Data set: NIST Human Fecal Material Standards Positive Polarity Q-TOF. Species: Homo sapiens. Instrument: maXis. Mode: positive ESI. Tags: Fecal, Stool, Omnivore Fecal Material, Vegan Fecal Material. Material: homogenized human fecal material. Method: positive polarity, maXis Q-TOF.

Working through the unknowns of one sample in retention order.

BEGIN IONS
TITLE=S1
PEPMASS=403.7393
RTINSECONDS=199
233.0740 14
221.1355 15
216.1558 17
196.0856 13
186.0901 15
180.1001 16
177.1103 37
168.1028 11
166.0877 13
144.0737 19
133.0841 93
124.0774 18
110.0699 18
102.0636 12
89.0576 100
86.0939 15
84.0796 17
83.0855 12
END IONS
By mass alone: 144.0737 C5H10N3O2+, 102.0636 C3H8N3O+, 89.0576 C4H9O2+, 86.0939 C5H12N+, 84.0796 C5H10N+, 83.0855 C6H11+.

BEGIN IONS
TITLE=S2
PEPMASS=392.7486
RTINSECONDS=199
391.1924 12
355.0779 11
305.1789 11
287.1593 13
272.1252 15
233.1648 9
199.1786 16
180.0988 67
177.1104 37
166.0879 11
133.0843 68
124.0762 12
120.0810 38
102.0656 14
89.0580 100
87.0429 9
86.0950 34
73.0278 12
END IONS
By mass alone: 124.0762 C7H10NO+, 89.0580 C4H9O2+, 87.0429 C4H7O2+, 86.0950 C5H12N+, 73.0278 C3H5O2+.

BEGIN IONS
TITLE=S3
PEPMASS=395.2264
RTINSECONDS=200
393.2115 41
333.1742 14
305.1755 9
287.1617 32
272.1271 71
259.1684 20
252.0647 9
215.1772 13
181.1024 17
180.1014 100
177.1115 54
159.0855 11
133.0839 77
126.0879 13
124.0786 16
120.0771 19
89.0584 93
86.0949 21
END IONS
By mass alone: 89.0584 C4H9O2+, 86.0949 C5H12N+.

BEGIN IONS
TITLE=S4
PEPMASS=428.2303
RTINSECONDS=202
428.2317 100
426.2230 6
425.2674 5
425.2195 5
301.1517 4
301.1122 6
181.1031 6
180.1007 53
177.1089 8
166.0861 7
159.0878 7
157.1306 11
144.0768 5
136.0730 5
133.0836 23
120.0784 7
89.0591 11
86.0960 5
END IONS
By mass alone: 89.0591 C4H9O2+, 86.0960 C5H12N+.

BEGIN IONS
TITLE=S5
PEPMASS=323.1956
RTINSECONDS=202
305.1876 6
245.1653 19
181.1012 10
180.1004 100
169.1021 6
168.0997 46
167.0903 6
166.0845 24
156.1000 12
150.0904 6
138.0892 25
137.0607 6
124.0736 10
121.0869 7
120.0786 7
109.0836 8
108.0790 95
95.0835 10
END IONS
Tentative composition C17H27N2O4+. Estimated probability 0.64.
Peak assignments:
  95.0835 C7H11+
  108.0790 C7H10N+
  120.0786 C8H10N+
  124.0736 C7H10NO+
  138.0892 C8H12NO+
  150.0904 C9H12NO+
  156.1000 C8H14NO2+
  166.0845 C9H12NO2+
  168.0997 C9H14NO2+
  180.1004 C10H14NO2+

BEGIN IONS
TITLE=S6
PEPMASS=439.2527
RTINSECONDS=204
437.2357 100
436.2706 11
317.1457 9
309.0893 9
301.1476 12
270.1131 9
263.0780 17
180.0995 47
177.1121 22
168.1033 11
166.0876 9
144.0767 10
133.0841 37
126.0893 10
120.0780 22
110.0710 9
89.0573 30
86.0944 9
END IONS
By mass alone: 89.0573 C4H9O2+, 86.0944 C5H12N+.

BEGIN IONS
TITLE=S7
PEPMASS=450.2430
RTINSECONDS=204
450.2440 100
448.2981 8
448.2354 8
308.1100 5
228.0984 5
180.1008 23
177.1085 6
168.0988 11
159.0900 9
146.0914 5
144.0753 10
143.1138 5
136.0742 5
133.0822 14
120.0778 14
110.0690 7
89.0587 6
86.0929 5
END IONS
Tentative composition C20H32N7O5+. The call may need more than this one scan. Estimated probability 0.56.
Peak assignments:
  110.0690 C5H8N3+
  120.0778 C8H10N+
  136.0742 C8H10NO+
  144.0753 C5H10N3O2+
  146.0914 C5H12N3O2+
  159.0900 C10H11N2+
  180.1008 C10H14NO2+
  308.1100 C11H14N7O4+
  450.2440 precursor
Ranked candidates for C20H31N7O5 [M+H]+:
  39% Arg-Gln-Phe, NC(=O)CCC(NC(=O)C(N)CCCN=C(N)N)C(=O)NC(Cc1ccccc1)C(=O)O
  61% other

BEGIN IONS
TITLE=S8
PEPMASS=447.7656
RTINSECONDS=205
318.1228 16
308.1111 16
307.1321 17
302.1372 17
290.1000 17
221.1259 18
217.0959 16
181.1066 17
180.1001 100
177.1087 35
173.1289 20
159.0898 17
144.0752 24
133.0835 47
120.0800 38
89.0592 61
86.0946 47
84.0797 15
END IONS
By mass alone: 120.0800 C8H10N+, 89.0592 C4H9O2+, 86.0946 C5H12N+, 84.0797 C5H10N+.

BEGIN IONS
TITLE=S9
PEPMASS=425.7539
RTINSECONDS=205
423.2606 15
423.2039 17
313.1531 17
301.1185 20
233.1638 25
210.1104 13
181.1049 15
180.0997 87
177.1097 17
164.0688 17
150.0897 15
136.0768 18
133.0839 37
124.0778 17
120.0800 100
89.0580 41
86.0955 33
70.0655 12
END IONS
By mass alone: 120.0800 C8H10N+, 89.0580 C4H9O2+, 86.0955 C5H12N+, 70.0655 C4H8N+.

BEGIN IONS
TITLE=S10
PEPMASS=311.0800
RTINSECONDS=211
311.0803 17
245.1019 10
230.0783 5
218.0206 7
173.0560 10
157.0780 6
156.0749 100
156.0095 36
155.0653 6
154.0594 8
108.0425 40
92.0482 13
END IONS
Likely Sulfadimethoxine, COc1cc(NS(=O)(=O)c2ccc(N)cc2)nc(OC)n1 (C12H14N4O4S, [M+H]+). Class: Benzene and substituted derivatives. Estimated probability 0.79.
Peak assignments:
  92.0482 C6H6N+ (piece *c1ccc(N)cc1)
  108.0425 C6H6NO+
  154.0594 C6H8N3O2+ (piece *Nc1cc(OC)nc(OC)n1)
  156.0095 C6H6NO2S+ (piece *S(=O)(=O)c1ccc(N)cc1)
  156.0749 C6H10N3O2+ (piece *Nc1cc(OC)nc(OC)n1)
  218.0206 C6H8N3O4S+ (piece *S(=O)(=O)Nc1cc(OC)nc(OC)n1)
  245.1019 C12H13N4O2+ (H2O2S lost)
  311.0803 precursor
Ranked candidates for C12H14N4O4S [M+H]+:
  79% Sulfadimethoxine, COc1cc(NS(=O)(=O)c2ccc(N)cc2)nc(OC)n1
  9% sulphamoprine, COc1cc(OC)nc(NS(=O)(=O)c2ccc(N)cc2)n1
  5% Sulfadoxine, COc1ncnc(NS(=O)(=O)c2ccc(N)cc2)c1OC
  7% other

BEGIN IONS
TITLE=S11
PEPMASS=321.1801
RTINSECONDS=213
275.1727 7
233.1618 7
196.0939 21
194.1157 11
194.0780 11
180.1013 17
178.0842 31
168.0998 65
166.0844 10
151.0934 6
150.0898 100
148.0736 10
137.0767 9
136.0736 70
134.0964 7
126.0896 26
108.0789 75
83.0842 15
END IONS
Likely formula C17H24N2O4 ([M+H]+, ion C17H25N2O4+). Estimated probability 0.88.
Peak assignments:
  83.0842 C6H11+
  108.0789 C7H10N+
  126.0896 C7H12NO+
  134.0964 C9H12N+
  136.0736 C8H10NO+
  148.0736 C9H10NO+
  150.0898 C9H12NO+
  166.0844 C9H12NO2+
  168.0998 C9H14NO2+
  178.0842 C10H12NO2+
  180.1013 C10H14NO2+
  194.0780 C10H12NO3+
  194.1157 C11H16NO2+
  196.0939 C10H14NO3+
  233.1618 C14H21N2O+ (C3H4O3 lost)
  275.1727 C16H23N2O2+ (CH2O2 lost)

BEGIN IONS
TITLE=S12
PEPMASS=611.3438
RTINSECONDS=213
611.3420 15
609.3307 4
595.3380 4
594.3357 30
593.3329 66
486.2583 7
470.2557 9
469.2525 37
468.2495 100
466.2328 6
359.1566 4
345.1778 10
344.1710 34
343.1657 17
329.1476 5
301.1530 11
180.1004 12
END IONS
Tentative composition C33H47N4O7+. Another ion of the same compound would help confirm this. Estimated probability 0.89.
Peak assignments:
  180.1004 C10H14NO2+
  343.1657 C24H23O2+
  344.1710 C22H22N3O+
  593.3329 C33H45N4O6+ (H2O lost)
  611.3420 precursor

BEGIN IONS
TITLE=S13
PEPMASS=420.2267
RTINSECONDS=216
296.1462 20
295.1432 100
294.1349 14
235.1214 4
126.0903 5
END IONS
Tentative composition C25H30N3O3+. Estimated probability 0.71.
Peak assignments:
  126.0903 C7H12NO+
  235.1214 C16H15N2+

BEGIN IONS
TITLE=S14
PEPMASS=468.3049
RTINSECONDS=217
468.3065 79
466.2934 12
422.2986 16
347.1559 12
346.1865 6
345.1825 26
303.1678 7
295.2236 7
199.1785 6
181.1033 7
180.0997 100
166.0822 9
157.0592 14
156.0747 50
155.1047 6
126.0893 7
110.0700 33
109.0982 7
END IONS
Tentative composition C24H42N3O6+. A better scan would help confirm this. Estimated probability 0.76.
Peak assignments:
  109.0982 C8H13+
  110.0700 C5H8N3+
  126.0893 C7H12NO+
  155.1047 C9H15O2+
  156.0747 C6H10N3O2+
  157.0592 C6H9N2O3+
  180.0997 C10H14NO2+
  199.1785 C11H23N2O+
  295.2236 C18H31O3+
  422.2986 C23H40N3O4+ (CH2O2 lost)
  468.3065 precursor

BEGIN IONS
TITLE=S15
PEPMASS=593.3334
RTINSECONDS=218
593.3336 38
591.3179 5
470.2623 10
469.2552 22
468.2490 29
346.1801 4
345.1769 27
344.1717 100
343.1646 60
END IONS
Likely formula C33H44N4O6 ([M+H]+, ion C33H45N4O6+). Class: Tetrapyrroles and derivatives. Estimated probability 0.88.
Peak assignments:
  344.1717 C22H22N3O+
  469.2552 C28H37O6+
  593.3336 precursor
Ranked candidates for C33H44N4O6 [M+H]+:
  12% CCC1=C(C)C(=O)NC1CC1=NC(=Cc2[nH]c(CC3NC(=O)C(CC)C3C)c(C)c2CCC(=O)O)C(CCC(=O)O)=C1C (in silico)
  4% CCC=C(C)C(Cc1[nH]c(C=C2N=C(CC3NC(=O)C(C)=C3CC)C(C)=C2CCC(=O)O)c(CCC(=O)O)c1C)NC=O
  84% other

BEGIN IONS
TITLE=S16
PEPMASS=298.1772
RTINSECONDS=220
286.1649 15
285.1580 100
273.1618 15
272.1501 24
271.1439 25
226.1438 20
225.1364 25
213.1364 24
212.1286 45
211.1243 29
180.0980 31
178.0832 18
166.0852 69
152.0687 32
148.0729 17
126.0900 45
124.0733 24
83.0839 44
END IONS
By mass alone: 83.0839 C6H11+.

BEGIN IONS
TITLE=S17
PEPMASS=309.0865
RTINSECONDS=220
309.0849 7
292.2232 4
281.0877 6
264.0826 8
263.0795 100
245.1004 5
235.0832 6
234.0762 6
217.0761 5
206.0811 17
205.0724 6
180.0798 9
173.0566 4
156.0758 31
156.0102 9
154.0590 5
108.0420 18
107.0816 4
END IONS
Likely Flazin, O=C(O)c1cc2c([nH]c3ccccc32)c(-c2ccc(CO)o2)n1 (C17H12N2O4, [M+H]+). Class: Harmala alkaloids. Estimated probability 0.76.
Peak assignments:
  108.0420 C6H6NO+
  173.0566 C11H9O2+
  180.0798 C13H10N+
  205.0724 C14H9N2+
  217.0761 C15H9N2+ (C2H4O4 lost)
  235.0832 C15H11N2O+ (C2H2O3 lost)
  263.0795 C16H11N2O2+ (CH2O2 lost)
  281.0877 C16H13N2O3+ (CO lost)
  309.0849 precursor
Ranked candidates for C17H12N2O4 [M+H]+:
  76% Flazin, O=C(O)c1cc2c([nH]c3ccccc32)c(-c2ccc(CO)o2)n1
  24% other

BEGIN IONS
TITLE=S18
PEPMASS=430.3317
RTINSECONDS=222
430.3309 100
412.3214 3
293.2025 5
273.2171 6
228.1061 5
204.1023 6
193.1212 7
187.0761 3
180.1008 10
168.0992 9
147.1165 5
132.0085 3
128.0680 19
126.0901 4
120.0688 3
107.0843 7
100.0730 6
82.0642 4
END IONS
Tentative composition C27H44NO3+. Estimated probability 0.54.
Peak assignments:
  82.0642 C5H8N+
  100.0730 C5H10NO+
  107.0843 C8H11+
  126.0901 C7H12NO+
  128.0680 C6H10NO2+
  147.1165 C11H15+
  168.0992 C9H14NO2+
  180.1008 C10H14NO2+
  193.1212 C12H17O2+
  273.2171 C19H29O+
  412.3214 C27H42NO2+ (H2O lost)
  430.3309 precursor

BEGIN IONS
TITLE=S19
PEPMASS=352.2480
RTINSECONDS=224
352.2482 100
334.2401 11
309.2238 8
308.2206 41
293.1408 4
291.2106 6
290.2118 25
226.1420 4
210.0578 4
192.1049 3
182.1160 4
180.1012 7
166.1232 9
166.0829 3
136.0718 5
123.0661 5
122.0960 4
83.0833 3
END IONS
Likely formula C20H33NO4 ([M+H]+, ion C20H34NO4+).

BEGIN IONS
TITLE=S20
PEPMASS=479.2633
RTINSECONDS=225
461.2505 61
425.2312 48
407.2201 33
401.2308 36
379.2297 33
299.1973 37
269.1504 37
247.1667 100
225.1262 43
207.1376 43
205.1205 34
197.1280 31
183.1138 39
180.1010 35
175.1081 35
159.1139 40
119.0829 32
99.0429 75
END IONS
Likely formula C26H38O8 ([M+H]+, ion C26H39O8+). Estimated probability 0.81.
Peak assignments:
  99.0429 C5H7O2+
  119.0829 C9H11+
  159.1139 C12H15+
  175.1081 C12H15O+
  183.1138 C14H15+
  205.1205 C13H17O2+
  207.1376 C13H19O2+
  225.1262 C16H17O+
  247.1667 C16H23O2+
  269.1504 C18H21O2+
  299.1973 C20H27O2+
  379.2297 C18H35O8+
  401.2308 C24H33O5+ (C2H6O3 lost)
  407.2201 C26H31O4+ (H8O4 lost)
  425.2312 C26H33O5+ (3 H2O lost)
  461.2505 C26H37O7+ (H2O lost)
Ranked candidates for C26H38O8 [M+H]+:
  18% C=C1CC2C(C)(CCC(=O)O)C(C(C)(C)O)CCC2(C)C2C(=O)OC(C)(C(=O)OC)C(=O)C12C
  4% C=C1CC2C(C)(CCC(=O)O)C(C(C)(C)O)CCC2(C)C2(C(=O)OC)C(=O)C(C)(O)C(=O)C12C
  78% other

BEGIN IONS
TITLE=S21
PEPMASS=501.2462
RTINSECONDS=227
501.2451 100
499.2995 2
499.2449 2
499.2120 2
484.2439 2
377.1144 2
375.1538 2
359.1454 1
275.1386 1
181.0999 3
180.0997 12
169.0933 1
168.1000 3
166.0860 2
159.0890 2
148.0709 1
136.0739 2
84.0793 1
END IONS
By mass alone: 84.0793 C5H10N+. Tentative formulas, best first: C29H33N4O4+ (77% of fragment height).

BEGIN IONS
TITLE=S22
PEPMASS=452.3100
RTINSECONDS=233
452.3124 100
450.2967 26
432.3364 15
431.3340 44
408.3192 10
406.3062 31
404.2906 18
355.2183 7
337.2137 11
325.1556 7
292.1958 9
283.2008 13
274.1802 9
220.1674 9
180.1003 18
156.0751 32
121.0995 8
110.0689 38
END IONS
Tentative composition C24H42N3O5+. The call may need more than this one scan. Estimated probability 0.62.
Peak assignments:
  110.0689 C5H8N3+
  121.0995 C9H13+
  156.0751 C6H10N3O2+
  180.1003 C10H14NO2+
  220.1674 C14H22NO+
  274.1802 C17H24NO2+
  283.2008 C15H27N2O3+
  337.2137 C23H29O2+
  355.2183 C18H31N2O5+ (C6H11N lost)
  404.2906 C23H38N3O3+ (CH4O2 lost)
  406.3062 C23H40N3O3+ (CH2O2 lost)
  408.3192 C23H42N3O3+ (CO2 lost)
  452.3124 precursor
Ranked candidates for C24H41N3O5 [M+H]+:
  6% O=C(O)CCCCCCCCCCCCCCCCC(=O)NC(Cc1cnc[nH]1)C(=O)O (in silico)
  4% O=C(CCCCCCCC1OC1CCCCCCCCO)NC(Cc1cnc[nH]1)C(=O)O (in silico)
  90% other

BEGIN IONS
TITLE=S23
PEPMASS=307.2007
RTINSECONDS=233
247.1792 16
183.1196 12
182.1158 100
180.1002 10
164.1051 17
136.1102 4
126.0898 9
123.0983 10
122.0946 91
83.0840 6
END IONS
Tentative composition C17H27N2O3+. Estimated probability 0.51.
Peak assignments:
  83.0840 C6H11+
  122.0946 C8H12N+
  126.0898 C7H12NO+
  136.1102 C9H14N+
  164.1051 C10H14NO+
  180.1002 C10H14NO2+
  182.1158 C10H16NO2+
  247.1792 C15H23N2O+ (C2H4O2 lost)

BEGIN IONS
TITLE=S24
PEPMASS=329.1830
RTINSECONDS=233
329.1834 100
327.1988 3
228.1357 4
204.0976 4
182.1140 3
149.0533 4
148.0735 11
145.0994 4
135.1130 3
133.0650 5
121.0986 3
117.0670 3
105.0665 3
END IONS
Tentative composition C17H26N2NaO3+. A better scan would help confirm this. Estimated probability 0.73.
Peak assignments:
  133.0650 C9H9O+
  145.0994 C11H13+
  329.1834 precursor

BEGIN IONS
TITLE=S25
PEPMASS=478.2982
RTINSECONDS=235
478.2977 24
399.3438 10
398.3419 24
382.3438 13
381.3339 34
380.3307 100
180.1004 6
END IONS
Tentative composition C27H44NO4S+. Class: Steroids and steroid derivatives. Estimated probability 0.63.
Peak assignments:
  180.1004 C10H14NO2+
  380.3307 C27H42N+ (H2O4S lost)
  382.3438 C27H44N+ (O4S lost)
  398.3419 C27H44NO+ (SO3 lost)
